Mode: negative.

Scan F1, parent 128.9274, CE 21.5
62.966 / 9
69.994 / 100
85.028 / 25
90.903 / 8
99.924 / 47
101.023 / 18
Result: Likely inorganic or metal-containing ion. A better scan would help confirm this. The spectrum may be mixed. tR 10.7 min.

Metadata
Sample origin: Solanum lycopersicum
Instrument: Thermo Q Exactive Plus Orbitrap
Sample metadata: extract: isopropanol/chloroform/methanol lipid extraction; treatment: control (no waterlogging); strain: Moneymaker; material: roots; method: C30 reversed phase, negative mode; chromatography: Reversed phase; Thermo Accucore C30 (150 x 2.1mm,2.6um)
Study: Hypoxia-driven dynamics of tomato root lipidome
